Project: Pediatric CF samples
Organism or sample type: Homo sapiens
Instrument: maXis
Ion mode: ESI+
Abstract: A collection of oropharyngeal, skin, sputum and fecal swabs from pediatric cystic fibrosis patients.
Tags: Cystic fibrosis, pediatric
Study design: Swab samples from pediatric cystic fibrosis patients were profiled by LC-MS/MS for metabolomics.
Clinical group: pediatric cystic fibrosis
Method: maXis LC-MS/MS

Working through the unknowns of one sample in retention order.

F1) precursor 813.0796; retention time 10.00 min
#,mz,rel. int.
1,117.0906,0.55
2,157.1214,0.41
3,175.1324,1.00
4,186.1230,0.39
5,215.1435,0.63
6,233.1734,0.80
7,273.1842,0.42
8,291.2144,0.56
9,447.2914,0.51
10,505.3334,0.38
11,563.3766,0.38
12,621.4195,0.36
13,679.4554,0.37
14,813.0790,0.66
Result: No confident formula. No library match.

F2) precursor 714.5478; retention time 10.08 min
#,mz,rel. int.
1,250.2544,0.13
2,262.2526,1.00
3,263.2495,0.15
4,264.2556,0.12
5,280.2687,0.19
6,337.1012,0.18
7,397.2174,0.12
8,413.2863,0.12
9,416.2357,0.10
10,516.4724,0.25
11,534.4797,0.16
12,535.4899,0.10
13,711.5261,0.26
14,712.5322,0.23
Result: Likely the lipid HexCer 34:2;O3 (C40H75NO9, [M+H]+).

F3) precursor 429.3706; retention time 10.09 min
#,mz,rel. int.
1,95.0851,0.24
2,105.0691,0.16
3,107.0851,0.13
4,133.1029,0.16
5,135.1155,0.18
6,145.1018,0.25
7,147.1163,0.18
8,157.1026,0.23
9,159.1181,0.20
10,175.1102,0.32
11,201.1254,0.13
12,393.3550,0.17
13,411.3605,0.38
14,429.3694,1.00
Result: Ion formula C29H49O2+; adduct and structure open.

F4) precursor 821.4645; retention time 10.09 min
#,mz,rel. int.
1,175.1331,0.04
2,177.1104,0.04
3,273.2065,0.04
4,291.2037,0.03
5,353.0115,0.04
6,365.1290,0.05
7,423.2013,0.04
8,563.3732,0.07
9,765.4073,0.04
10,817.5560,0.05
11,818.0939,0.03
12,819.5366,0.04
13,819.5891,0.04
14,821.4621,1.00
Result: Ion formula probably C42H70NaO14+. This scan alone may not settle the call.

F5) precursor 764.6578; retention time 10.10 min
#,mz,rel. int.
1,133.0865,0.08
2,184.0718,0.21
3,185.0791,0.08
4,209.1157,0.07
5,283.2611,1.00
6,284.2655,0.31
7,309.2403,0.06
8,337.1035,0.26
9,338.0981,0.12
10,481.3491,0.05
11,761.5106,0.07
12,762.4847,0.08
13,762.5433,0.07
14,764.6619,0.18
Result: Ion formula probably C43H90NO9+. This scan alone may not settle the call. Estimated probability 0.72.
Possible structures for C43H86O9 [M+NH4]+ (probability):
  CCCCCCCCCCCCCCCC(=O)OCCOCCOCCOCCOCCOCCOCCOCCCCCCCCCCCCC: 0.34
  other: 0.66
Annotated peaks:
  184.0718: C9H12O4+•
  209.1157: C12H17O3+
  283.2611: C18H35O2+
  309.2403: C19H33O3+
  764.6619: C43H90NO9+ (precursor)

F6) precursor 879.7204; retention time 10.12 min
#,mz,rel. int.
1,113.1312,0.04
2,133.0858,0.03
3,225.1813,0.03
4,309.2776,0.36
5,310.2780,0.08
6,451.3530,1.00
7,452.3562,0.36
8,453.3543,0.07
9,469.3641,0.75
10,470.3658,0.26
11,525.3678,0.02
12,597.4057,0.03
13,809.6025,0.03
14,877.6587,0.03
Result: Ion formula probably C58H96NaO4+. Class: Steroids and steroid derivatives. Estimated probability 0.88.
Annotated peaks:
  309.2776: C20H37O2+
  451.3530: C29H48NaO2+

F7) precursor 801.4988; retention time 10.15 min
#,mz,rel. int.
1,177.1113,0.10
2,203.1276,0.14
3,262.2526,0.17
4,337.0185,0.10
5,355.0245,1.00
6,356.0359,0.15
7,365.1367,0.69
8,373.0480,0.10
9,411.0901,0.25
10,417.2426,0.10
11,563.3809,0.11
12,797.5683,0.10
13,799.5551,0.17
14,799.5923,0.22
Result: Ion formula probably C42H73O14+. This scan alone may not settle the call.

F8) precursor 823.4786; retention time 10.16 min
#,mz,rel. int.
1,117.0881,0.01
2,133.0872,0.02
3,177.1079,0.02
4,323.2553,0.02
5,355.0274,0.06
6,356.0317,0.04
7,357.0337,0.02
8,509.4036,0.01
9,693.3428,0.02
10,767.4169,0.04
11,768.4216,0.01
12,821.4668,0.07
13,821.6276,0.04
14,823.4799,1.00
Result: Ion formula probably C42H72NaO14+.

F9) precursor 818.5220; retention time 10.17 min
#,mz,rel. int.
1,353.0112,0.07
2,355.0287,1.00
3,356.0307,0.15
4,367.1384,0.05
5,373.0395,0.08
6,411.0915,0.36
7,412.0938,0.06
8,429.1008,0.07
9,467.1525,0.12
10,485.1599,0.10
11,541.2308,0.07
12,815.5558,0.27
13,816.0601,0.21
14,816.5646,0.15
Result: Ion formula probably C42H76NO14+. Another ion of the same compound would help confirm this. Estimated probability 0.79.
Annotated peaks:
  353.0112: C14H9O11+
  355.0287: C14H11O11+
  367.1384: C18H23O8+
  373.0395: C14H13O12+
  411.0915: C18H19O11+
  429.1008: C18H21O12+

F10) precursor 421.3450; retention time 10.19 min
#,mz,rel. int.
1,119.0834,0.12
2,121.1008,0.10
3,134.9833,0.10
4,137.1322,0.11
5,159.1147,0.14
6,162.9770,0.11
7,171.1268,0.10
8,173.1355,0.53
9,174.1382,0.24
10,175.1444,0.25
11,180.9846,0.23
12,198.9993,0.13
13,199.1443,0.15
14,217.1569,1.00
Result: Ion formula probably C30H45O+. This scan alone may not settle the call. Some main peaks are unassigned, so the spectrum may be mixed.

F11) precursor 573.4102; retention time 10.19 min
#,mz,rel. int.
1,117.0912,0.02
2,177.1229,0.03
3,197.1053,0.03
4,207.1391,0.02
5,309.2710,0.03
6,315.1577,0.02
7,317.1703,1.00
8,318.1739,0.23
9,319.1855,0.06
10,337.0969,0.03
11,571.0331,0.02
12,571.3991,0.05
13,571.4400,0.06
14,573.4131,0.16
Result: Ion C33H58NaO6+, likely [M+Na]+ of C33H58O6; structure open. Estimated probability 0.86.
Annotated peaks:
  317.1703: C17H26NaO4+
  319.1855: C17H28NaO4+
  573.4131: C33H58NaO6+ (precursor)

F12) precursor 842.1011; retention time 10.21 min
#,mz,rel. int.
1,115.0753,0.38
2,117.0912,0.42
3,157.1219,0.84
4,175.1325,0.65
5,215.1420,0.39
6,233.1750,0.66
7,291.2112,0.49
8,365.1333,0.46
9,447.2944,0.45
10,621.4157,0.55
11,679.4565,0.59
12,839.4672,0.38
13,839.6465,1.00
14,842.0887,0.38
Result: Fragments with one fitting formula: 157.1219 C9H17O2+, 117.0912 C6H13O2+, 115.0753 C6H11O2+. No confident formula. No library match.

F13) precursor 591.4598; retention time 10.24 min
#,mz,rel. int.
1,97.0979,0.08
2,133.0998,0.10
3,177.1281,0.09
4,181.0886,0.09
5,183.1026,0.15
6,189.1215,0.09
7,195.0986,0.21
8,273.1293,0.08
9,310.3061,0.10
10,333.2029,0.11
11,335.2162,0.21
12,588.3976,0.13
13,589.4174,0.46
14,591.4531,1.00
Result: No confident formula. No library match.

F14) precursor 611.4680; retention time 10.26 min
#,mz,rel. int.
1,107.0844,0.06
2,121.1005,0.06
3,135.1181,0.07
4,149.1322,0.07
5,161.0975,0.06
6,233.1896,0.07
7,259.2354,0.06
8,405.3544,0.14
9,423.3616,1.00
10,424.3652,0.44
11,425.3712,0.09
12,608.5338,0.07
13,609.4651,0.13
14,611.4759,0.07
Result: Ion formula probably C39H63O5+. This scan alone may not settle the call. Estimated probability 0.81.
Annotated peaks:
  107.0844: C8H11+
  121.1005: C9H13+
  149.1322: C11H17+
  233.1896: C16H25O+
  405.3544: C23H49O5+
  423.3616: C30H47O+ (loss of C9H16O4)

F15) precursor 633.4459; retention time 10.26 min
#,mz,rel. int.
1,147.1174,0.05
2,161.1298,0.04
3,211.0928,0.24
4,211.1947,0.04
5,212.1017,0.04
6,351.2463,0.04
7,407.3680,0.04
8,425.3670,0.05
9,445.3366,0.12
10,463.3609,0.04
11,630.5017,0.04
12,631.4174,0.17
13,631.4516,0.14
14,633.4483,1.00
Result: Ion formula probably C39H62NaO5+. Another ion of the same compound would help confirm this.

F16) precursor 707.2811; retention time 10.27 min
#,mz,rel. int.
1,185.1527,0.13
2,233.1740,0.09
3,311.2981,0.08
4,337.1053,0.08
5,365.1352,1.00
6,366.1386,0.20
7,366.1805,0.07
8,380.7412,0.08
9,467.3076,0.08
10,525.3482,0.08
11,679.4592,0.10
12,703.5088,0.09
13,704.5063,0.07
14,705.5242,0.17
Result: Ion formula probably C40H44NaO10+. Estimated probability 0.57.
Annotated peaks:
  185.1527: C11H21O2+
  233.1740: C12H25O4+
  365.1352: C20H22NaO5+

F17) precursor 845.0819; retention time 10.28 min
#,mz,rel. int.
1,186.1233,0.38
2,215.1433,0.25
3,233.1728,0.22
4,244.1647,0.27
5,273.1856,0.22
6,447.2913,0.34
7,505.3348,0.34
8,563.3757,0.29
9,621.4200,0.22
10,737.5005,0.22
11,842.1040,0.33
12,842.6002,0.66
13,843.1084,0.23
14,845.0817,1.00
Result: No confident formula. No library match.

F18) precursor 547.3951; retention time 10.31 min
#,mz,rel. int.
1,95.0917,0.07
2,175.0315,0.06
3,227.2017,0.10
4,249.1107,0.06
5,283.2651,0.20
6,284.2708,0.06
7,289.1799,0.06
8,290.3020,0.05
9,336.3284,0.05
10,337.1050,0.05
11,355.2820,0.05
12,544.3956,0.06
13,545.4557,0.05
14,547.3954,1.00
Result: No confident formula. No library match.

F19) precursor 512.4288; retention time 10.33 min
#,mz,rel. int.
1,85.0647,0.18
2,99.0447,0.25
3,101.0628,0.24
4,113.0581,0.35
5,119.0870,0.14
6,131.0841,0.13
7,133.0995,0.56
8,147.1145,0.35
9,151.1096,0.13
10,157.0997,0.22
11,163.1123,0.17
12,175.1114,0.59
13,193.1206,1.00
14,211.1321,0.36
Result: Ion formula C30H58NO5+; adduct and structure open. Another ion of the same compound would help confirm this.

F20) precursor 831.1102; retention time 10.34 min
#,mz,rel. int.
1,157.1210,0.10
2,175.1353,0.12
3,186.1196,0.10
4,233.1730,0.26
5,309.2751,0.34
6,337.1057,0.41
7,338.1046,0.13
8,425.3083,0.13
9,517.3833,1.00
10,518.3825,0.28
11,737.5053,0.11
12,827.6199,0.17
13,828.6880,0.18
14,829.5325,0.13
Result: No confident formula. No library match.

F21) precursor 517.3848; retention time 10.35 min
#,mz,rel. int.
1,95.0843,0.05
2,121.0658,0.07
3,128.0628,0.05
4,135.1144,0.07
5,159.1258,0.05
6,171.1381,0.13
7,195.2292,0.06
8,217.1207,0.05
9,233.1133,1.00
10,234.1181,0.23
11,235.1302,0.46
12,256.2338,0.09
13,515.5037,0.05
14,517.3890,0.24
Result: Ion formula probably C30H54NaO5+. Another ion of the same compound would help confirm this. Estimated probability 0.64.
Annotated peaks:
  95.0843: C7H11+
  171.1381: C10H19O2+
  217.1207: C14H17O2+
  233.1133: C12H18NaO3+
  235.1302: C12H20NaO3+
  517.3890: C30H54NaO5+ (precursor)

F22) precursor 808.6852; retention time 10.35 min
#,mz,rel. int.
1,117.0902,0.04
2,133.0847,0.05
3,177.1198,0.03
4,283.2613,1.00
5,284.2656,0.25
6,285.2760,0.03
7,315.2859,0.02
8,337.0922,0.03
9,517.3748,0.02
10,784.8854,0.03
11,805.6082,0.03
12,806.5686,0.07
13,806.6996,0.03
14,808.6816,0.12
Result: Tentatively CCCCCCCCCCCCCCCC(=O)OCCOCCOCCOCCOCCOCCOCCOCCOCCCCCCCCCCCCC or a related isomer (C45H90O10, [M+NH4]+). This scan alone may not settle the call. Estimated probability 0.58.
Possible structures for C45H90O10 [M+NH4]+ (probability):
  CCCCCCCCCCCCCCCC(=O)OCCOCCOCCOCCOCCOCCOCCOCCOCCCCCCCCCCCCC: 0.58
  other: 0.42
Annotated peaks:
  283.2613: C18H35O2+
  808.6816: C45H94NO10+ (precursor)

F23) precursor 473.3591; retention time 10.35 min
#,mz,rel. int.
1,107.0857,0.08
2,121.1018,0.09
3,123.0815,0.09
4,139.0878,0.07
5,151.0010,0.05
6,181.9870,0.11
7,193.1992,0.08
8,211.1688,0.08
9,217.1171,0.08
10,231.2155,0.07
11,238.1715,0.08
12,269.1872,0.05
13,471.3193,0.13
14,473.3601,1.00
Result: Ion formula C28H50NaO4+; adduct and structure open. Another ion of the same compound would help confirm this.

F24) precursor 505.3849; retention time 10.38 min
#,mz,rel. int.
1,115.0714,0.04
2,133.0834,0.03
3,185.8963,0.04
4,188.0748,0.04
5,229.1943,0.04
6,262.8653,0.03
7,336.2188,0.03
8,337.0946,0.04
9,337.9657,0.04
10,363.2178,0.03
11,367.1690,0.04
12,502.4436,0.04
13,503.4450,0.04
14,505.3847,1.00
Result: Ion formula probably C31H53O5+. This scan alone may not settle the call.

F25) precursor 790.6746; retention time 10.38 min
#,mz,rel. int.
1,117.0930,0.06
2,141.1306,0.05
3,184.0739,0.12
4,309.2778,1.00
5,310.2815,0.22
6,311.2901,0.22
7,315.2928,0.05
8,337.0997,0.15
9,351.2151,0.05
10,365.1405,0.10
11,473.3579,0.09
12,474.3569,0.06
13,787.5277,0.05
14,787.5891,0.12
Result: Ion formula probably C45H92NO9+. This scan alone may not settle the call. Estimated probability 0.71.
Annotated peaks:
  309.2778: C20H37O2+
  351.2151: C20H31O5+

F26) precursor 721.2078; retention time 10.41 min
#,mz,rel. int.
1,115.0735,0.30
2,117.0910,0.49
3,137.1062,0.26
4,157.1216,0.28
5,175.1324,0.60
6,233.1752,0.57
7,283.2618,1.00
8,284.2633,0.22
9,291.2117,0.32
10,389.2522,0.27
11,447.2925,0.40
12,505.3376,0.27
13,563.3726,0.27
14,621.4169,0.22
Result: Fragments with one fitting formula: 137.1062 C8H13N2+, 117.0910 C6H13O2+. No confident formula. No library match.

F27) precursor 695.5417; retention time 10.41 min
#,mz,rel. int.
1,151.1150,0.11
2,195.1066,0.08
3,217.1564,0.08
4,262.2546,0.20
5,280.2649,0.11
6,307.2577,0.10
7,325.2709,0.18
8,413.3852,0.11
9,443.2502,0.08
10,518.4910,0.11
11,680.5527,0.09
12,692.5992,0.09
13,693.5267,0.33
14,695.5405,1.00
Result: No confident formula. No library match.

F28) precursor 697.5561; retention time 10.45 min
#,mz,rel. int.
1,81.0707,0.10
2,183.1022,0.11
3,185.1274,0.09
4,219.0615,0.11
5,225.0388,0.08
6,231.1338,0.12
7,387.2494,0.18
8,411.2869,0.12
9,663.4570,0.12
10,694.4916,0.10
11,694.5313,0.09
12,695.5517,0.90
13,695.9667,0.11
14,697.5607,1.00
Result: No confident formula. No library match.

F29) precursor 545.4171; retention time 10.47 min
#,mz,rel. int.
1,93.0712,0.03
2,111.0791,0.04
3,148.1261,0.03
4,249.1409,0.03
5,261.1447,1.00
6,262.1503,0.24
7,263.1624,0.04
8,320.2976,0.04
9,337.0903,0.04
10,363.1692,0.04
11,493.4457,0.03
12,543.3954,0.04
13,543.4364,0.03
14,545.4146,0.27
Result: Ion formula probably C32H58NaO5+. This scan alone may not settle the call. Estimated probability 0.77.
Annotated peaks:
  111.0791: C7H11O+
  261.1447: C14H22NaO3+
  545.4146: C32H58NaO5+ (precursor)
